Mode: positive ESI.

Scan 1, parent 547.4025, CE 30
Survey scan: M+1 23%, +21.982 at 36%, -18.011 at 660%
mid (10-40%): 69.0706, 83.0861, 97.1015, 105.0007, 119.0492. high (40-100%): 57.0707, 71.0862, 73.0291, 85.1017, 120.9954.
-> Fragments with one fitting formula: 97.1015 C7H13+, 85.1017 C6H13+, 83.0861 C6H11+, 73.0291 C3H5O2+, 71.0862 C5H11+, 69.0706 C5H9+. Elutes at 16.3 min.

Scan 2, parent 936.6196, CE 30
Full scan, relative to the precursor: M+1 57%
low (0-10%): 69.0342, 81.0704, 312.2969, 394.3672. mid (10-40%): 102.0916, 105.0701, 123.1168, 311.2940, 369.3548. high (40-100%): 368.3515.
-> Fragments with one fitting formula: 105.0701 C8H9+, 102.0916 C5H12NO+, 81.0704 C6H9+, 69.0342 C4H5O+. Elutes at 16.3 min.

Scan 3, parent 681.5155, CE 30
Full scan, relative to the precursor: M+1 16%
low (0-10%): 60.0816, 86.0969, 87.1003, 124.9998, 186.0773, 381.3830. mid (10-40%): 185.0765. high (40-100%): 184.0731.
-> Fragments with one fitting formula: 86.0969 C5H12N+. Formula candidates: C35H74N2O8P+ 0.16. Elutes at 16.3 min.

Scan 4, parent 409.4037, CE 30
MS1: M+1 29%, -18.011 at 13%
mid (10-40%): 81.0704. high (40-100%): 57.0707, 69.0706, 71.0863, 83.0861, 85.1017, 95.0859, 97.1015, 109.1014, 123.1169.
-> C27H53O2+; most likely C27H52O2 as [M+H]+. No structure assigned. Elutes at 16.3 min.
Fragment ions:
- 109.1014 C8H13+
- 97.1015 C7H13+
- 95.0859 C7H11+
- 85.1017 C6H13+
- 83.0861 C6H11+
- 81.0704 C6H9+
- 71.0863 C5H11+
- 69.0706 C5H9+
- 57.0707 C4H9+

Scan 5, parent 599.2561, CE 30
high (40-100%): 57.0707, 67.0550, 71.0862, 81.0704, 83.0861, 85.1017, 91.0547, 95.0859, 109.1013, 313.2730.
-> Fragments with one fitting formula: 109.1013 C8H13+, 95.0859 C7H11+, 91.0547 C7H7+, 85.1017 C6H13+, 83.0861 C6H11+, 81.0704 C6H9+, 71.0862 C5H11+, 67.0550 C5H7+. Possible markers: 91.0547 (benzyl or tropylium). The spectrum may be mixed. Elutes at 16.3 min.

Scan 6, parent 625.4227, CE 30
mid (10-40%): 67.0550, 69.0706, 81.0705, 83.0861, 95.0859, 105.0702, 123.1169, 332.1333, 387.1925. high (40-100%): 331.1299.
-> Fragments with one fitting formula: 105.0702 C8H9+, 95.0859 C7H11+, 83.0861 C6H11+, 81.0705 C6H9+, 69.0706 C5H9+. The spectrum may be mixed. Elutes at 16.3 min.

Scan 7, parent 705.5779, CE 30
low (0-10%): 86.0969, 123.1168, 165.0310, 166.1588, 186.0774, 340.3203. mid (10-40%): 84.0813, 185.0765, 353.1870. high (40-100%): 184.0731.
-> Fragments with one fitting formula: 166.1588 C11H20N+, 84.0813 C5H10N+. Possible markers: 84.0813 (lysine or pipecolate immonium). The spectrum may be mixed. Elutes at 16.3 min.

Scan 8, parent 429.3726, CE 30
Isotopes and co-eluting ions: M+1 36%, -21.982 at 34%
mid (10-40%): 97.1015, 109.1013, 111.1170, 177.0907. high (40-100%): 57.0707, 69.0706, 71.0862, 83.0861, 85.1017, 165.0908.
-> Ion formula probably C29H49O2+. Elutes at 16.3 min.
Fragment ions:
- 177.0907 C11H13O2+
- 165.0908 C10H13O2+
- 111.1170 C8H15+
- 109.1013 C8H13+
- 97.1015 C7H13+
- 85.1017 C6H13+
- 83.0861 C6H11+
- 71.0862 C5H11+
- 69.0706 C5H9+
- 57.0707 C4H9+

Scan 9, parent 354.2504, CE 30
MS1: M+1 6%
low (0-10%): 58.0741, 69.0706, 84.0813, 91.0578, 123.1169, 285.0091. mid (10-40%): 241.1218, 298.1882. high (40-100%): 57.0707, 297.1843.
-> Ion formula probably C24H33O2+. The selected precursor is its M+1 isotope peak. Elutes at 16.3 min.

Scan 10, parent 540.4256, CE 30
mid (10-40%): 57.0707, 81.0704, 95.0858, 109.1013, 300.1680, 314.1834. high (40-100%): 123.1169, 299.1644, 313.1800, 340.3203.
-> Fragments with one fitting formula: 109.1013 C8H13+, 95.0858 C7H11+, 81.0704 C6H9+. The spectrum may be mixed. Elutes at 16.3 min.

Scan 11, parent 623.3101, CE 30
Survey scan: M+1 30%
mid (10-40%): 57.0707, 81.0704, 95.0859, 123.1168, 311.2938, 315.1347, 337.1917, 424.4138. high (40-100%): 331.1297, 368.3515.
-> Fragments with one fitting formula: 95.0859 C7H11+, 81.0704 C6H9+. Elutes at 16.4 min.

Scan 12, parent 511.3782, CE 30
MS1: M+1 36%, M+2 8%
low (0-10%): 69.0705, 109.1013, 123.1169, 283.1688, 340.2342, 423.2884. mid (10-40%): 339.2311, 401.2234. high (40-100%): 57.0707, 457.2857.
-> Ion formula probably C33H51O4+. Elutes at 16.4 min.
Fragment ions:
- 283.1688 C19H23O2+
- 109.1013 C8H13+
- 69.0705 C5H9+
- 57.0707 C4H9+

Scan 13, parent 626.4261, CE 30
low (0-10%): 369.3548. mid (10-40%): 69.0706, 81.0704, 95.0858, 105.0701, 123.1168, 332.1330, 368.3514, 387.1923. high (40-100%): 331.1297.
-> Ion formula probably C34H60NO9+. The call may need more than this one scan. The spectrum may be mixed. Elutes at 16.4 min.

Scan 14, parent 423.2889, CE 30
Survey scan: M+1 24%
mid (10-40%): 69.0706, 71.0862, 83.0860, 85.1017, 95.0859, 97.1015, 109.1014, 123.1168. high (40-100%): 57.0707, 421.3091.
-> Ion formula probably C28H39O3+. Elutes at 16.4 min.
Fragment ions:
- 109.1014 C8H13+
- 97.1015 C7H13+
- 95.0859 C7H11+
- 85.1017 C6H13+
- 83.0860 C6H11+
- 71.0862 C5H11+
- 69.0706 C5H9+
- 57.0707 C4H9+

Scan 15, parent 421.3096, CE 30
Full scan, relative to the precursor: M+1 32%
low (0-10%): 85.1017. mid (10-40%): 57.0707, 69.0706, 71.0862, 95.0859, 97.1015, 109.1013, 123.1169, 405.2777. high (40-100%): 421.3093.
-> Fragments with one fitting formula: 109.1013 C8H13+, 97.1015 C7H13+, 95.0859 C7H11+, 85.1017 C6H13+, 71.0862 C5H11+, 69.0706 C5H9+. Elutes at 16.4 min.

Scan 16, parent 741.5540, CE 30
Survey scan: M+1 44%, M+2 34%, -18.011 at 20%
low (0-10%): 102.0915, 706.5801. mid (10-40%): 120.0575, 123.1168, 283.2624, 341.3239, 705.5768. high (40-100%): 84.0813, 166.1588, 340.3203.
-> Fragments with one fitting formula: 166.1588 C11H20N+, 102.0915 C5H12NO+, 84.0813 C5H10N+. Possible markers: 84.0813 (lysine or pipecolate immonium). Elutes at 16.4 min.

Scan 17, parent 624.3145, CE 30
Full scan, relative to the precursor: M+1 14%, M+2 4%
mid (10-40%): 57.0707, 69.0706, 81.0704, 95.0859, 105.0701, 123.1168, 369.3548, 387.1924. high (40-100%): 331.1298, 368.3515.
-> Fragments with one fitting formula: 105.0701 C8H9+, 95.0859 C7H11+, 81.0704 C6H9+, 69.0706 C5H9+. Elutes at 16.4 min.

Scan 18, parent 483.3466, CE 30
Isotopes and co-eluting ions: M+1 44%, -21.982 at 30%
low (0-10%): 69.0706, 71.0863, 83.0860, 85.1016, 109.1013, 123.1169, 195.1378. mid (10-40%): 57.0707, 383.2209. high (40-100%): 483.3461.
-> Ion formula probably C31H47O4+. Elutes at 16.4 min.
Fragment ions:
- 483.3461 precursor
- 195.1378 C12H19O2+
- 109.1013 C8H13+
- 85.1016 C6H13+
- 83.0860 C6H11+
- 71.0863 C5H11+
- 69.0706 C5H9+
- 57.0707 C4H9+

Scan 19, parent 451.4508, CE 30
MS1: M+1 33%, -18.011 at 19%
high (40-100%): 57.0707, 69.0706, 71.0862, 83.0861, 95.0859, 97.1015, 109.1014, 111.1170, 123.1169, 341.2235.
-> Ion formula probably C30H59O2+. Elutes at 16.4 min.
Fragment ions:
- 111.1170 C8H15+
- 109.1014 C8H13+
- 97.1015 C7H13+
- 95.0859 C7H11+
- 83.0861 C6H11+
- 71.0862 C5H11+
- 69.0706 C5H9+
- 57.0707 C4H9+

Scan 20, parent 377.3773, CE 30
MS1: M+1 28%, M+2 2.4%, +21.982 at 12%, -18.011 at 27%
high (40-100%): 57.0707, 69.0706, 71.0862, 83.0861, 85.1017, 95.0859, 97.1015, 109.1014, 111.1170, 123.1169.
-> Ion formula probably C26H49O+. Elutes at 16.4 min.
Fragment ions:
- 111.1170 C8H15+
- 109.1014 C8H13+
- 97.1015 C7H13+
- 95.0859 C7H11+
- 85.1017 C6H13+
- 83.0861 C6H11+
- 71.0862 C5H11+
- 69.0706 C5H9+
- 57.0707 C4H9+

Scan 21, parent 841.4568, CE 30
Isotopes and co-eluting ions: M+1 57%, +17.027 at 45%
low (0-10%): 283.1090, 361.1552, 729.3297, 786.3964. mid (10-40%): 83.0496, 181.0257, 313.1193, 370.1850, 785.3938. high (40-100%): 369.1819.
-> Losses from the precursor: C4H8 to 785.3938. Fragments with one fitting formula: 83.0496 C5H7O+. Elutes at 16.4 min.

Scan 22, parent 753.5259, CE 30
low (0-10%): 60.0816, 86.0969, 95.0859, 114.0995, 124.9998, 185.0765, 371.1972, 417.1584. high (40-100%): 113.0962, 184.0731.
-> Lipid PC 34:5 (C42H74NO8P, [M+H]+); chains and positions are not fixed. The selected precursor is its M+1 isotope peak. The spectrum may be mixed. Elutes at 16.4 min.

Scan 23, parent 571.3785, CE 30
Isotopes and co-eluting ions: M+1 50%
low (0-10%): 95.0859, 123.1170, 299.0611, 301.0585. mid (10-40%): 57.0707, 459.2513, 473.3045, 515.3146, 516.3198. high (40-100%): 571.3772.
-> Ion formula probably C38H51O4+. The call may need more than this one scan. Elutes at 16.4 min.
Fragment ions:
- 571.3772 precursor
- 515.3146 C34H43O4+
- 473.3045 C32H41O3+
- 95.0859 C7H11+
- 57.0707 C4H9+

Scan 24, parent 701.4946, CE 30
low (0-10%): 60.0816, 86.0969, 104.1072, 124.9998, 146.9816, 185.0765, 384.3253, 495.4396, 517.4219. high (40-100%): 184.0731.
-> Lipid PC 30:3 (C38H70NO8P, [M+H]+); chains and positions are not fixed. The selected precursor is its M+1 isotope peak. The spectrum may be mixed. Elutes at 16.4 min.

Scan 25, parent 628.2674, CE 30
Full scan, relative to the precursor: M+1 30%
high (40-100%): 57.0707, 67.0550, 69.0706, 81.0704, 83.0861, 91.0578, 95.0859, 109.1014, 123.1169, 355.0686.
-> Fragments with one fitting formula: 109.1014 C8H13+, 95.0859 C7H11+, 83.0861 C6H11+, 81.0704 C6H9+, 69.0706 C5H9+, 67.0550 C5H7+. Elutes at 16.5 min.

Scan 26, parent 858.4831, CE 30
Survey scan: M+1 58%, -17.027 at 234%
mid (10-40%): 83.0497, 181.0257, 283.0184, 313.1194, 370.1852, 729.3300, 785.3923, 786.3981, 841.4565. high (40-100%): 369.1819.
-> Losses from the precursor: NH3 to 841.4565. Fragments with one fitting formula: 83.0497 C5H7O+. Elutes at 16.5 min.

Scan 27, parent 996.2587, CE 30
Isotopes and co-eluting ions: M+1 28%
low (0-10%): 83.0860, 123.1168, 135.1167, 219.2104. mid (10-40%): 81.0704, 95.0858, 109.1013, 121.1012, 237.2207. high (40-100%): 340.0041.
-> Fragments with one fitting formula: 135.1167 C10H15+, 121.1012 C9H13+, 109.1013 C8H13+, 95.0858 C7H11+, 83.0860 C6H11+, 81.0704 C6H9+. Elutes at 16.5 min.

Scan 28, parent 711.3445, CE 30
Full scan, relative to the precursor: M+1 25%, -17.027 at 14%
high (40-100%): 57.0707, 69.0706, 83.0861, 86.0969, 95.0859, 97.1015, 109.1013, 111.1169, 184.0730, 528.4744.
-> Fragments with one fitting formula: 111.1169 C8H15+, 109.1013 C8H13+, 97.1015 C7H13+, 95.0859 C7H11+, 86.0969 C5H12N+, 83.0861 C6H11+, 69.0706 C5H9+. Elutes at 16.5 min.

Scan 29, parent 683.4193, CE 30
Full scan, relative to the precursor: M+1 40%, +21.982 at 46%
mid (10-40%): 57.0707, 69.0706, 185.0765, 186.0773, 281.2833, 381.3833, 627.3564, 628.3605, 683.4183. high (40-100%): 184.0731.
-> Losses from the precursor: C4H8 to 627.3564. Fragments with one fitting formula: 69.0706 C5H9+. Elutes at 16.5 min.

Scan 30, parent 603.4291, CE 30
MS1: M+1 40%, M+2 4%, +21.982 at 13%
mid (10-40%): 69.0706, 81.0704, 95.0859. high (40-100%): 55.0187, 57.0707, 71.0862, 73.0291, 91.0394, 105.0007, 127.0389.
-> Fragments with one fitting formula: 127.0389 C6H7O3+, 95.0859 C7H11+, 91.0394 C3H7O3+, 81.0704 C6H9+, 73.0291 C3H5O2+, 71.0862 C5H11+, 69.0706 C5H9+. Elutes at 16.5 min.

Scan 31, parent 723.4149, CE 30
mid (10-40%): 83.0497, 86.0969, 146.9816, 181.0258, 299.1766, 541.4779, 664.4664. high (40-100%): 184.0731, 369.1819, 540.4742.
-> Fragments with one fitting formula: 86.0969 C5H12N+, 83.0497 C5H7O+. The spectrum may be mixed. Elutes at 16.5 min.

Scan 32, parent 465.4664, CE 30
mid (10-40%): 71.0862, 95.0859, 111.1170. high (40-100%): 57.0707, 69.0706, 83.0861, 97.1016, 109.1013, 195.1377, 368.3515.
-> Fragments with one fitting formula: 111.1170 C8H15+, 109.1013 C8H13+, 97.1016 C7H13+, 95.0859 C7H11+, 83.0861 C6H11+, 71.0862 C5H11+, 69.0706 C5H9+. The spectrum may be mixed. Elutes at 16.5 min.

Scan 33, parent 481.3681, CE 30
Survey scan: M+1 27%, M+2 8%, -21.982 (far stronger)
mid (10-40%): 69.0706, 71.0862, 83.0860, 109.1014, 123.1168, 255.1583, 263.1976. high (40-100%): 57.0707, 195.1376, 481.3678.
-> Fragments with one fitting formula: 109.1014 C8H13+, 83.0860 C6H11+, 71.0862 C5H11+, 69.0706 C5H9+. Elutes at 16.5 min.

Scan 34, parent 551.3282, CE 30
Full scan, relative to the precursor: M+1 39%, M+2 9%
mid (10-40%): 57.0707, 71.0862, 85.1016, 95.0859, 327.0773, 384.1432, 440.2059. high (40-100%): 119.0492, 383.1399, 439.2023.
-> Fragments with one fitting formula: 95.0859 C7H11+, 85.1016 C6H13+, 71.0862 C5H11+. Elutes at 16.5 min.

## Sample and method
Organism: Cricetulus griseus
Acquired on: Thermo Q Exactive Orbitrap
Sample metadata: material: Golgi membrane from CHO cells; extract: acidified chloroform/methanol (1:2); Golgi membrane sample; chromatography: Reversed phase; ACQUITY BEH C8 column (2.1 × 100 mm, 1.7 µm)
Data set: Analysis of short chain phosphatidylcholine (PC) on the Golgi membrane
